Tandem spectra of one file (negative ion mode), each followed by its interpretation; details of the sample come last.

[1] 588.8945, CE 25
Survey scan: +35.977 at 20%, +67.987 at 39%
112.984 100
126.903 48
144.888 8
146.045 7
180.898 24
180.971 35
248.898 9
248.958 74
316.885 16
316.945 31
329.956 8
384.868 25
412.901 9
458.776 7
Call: Likely inorganic or metal-containing ion. Elutes at 838 s.

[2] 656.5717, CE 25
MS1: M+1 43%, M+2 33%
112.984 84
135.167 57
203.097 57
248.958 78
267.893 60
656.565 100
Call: Likely inorganic or metal-containing ion. Elutes at 828 s.

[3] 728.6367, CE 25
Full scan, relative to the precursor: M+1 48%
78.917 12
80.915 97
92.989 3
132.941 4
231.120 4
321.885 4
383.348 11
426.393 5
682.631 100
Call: Ion formula probably C43H86NO7-. The call may need more than this one scan. Some main peaks are unassigned, so the spectrum may be mixed. Elutes at 838 s.

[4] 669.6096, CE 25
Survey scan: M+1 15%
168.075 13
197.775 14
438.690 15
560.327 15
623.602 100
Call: Likely inorganic or metal-containing ion. Elutes at 837 s.

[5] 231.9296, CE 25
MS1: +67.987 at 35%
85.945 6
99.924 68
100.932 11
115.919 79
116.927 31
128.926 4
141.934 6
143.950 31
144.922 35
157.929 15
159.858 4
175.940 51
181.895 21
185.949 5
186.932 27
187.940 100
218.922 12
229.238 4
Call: Likely inorganic or metal-containing ion. Elutes at 841 s.

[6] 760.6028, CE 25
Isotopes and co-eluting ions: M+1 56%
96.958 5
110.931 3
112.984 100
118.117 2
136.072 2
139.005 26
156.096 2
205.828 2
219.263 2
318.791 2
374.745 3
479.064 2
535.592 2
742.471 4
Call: Composition C44H83NNaO7-; not identified further. Another ion of the same compound would help confirm this. Some main peaks are unassigned, so the spectrum may be mixed. Elutes at 830 s.

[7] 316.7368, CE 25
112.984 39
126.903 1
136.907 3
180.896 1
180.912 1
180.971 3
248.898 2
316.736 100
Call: Likely inorganic or metal-containing ion. The spectrum may be mixed. Elutes at 843 s.

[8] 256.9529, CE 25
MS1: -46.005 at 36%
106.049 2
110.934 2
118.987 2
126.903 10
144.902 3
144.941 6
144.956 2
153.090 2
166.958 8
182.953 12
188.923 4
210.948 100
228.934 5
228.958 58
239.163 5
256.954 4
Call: Likely inorganic or metal-containing ion. Elutes at 843 s.

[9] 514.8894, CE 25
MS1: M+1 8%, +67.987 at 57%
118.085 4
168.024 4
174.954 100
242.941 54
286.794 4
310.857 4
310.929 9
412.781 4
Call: Likely inorganic or metal-containing ion. Elutes at 839 s.

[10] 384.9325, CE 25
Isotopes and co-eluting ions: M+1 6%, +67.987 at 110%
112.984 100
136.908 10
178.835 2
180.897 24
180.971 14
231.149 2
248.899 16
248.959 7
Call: Likely inorganic or metal-containing ion. Elutes at 841 s.

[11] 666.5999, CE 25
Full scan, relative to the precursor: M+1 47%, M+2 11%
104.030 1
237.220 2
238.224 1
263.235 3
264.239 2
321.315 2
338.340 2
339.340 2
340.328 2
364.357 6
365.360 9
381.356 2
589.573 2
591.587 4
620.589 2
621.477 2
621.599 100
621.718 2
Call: Ion formula probably C41H80NO5-. Some main peaks are unassigned, so the spectrum may be mixed. Elutes at 832 s.

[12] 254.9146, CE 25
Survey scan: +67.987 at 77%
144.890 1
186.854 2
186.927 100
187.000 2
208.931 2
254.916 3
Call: Likely inorganic or metal-containing ion. A better scan would help confirm this. Elutes at 830 s.

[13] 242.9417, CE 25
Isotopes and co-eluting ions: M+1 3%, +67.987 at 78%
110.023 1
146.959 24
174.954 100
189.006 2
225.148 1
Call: Likely inorganic or metal-containing ion. A better scan would help confirm this. Elutes at 843 s.

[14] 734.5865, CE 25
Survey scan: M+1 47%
87.007 15
112.984 100 C2F3O2-
216.783 1
229.127 2
229.257 2
337.970 2
497.583 2
554.506 2
659.289 2
Call: Tentatively the lipid Cer 40:1;O2 (C40H79NO3, [M+CF3COO]-). Another ion of the same compound would help confirm this. Elutes at 829 s.

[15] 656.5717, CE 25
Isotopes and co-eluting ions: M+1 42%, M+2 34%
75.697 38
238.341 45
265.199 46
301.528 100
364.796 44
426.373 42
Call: Ion formula probably C40H79ClNO3-. Another ion of the same compound would help confirm this. Some main peaks are unassigned, so the spectrum may be mixed. Elutes at 835 s.

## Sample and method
Acquired on: Thermo Q Exactive Plus Orbitrap
Preparation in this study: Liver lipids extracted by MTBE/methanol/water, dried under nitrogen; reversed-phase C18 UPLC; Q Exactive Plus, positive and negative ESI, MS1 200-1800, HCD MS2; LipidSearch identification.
Sample: run type: pooled QC; method: negative mode, reversed phase C18; material: Liver; chromatography: Reversed phase; ACQUITY UPLC CSH C18 (100 x 2.1mm,1.7um)
Data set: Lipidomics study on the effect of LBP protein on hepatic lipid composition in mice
